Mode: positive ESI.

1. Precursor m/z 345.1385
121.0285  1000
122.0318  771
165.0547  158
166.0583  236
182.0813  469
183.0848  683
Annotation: Tentative composition C15H22NO8+. The selected precursor is its M+1 isotope peak. Elutes at 0.6 min.

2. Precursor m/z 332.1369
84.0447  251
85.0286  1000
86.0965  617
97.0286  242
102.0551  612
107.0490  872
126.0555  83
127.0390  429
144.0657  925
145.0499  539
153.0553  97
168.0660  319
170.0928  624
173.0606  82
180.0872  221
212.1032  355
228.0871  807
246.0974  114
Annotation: By mass alone: 168.0660 C8H10NO3+, 153.0553 C8H9O3+, 144.0657 C6H10NO3+, 127.0390 C6H7O3+, 126.0555 C6H8NO2+, 102.0551 C4H8NO2+, 97.0286 C5H5O2+, 86.0965 C5H12N+, 85.0286 C4H5O2+, 84.0447 C4H6NO+. Commonly read as 86.0965 (leucine or isoleucine immonium), 84.0447 (glutamate or glutamine fragment), though other structures fit. Elutes at 0.8 min.

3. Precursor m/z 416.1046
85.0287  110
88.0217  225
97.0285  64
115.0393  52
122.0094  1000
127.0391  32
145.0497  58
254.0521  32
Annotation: C14H26NO9S2+; most likely C14H25NO9S2 as [M+H]+. No structure assigned. Class: Organooxygen compounds. Elutes at 1.1 min.
Peak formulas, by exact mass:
85.0287 = C4H5O2+
88.0217 = C3H6NS+
97.0285 = C5H5O2+
115.0393 = C5H7O3+
145.0497 = C6H9O4+

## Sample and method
Species: Cucumis melo
Acquired on: Q Exactive
Material: root, start section
Treatment: uninoculated control
Time: 5 days
Data set: bacterized roots
Tags: Bacterized melon roots
Accession: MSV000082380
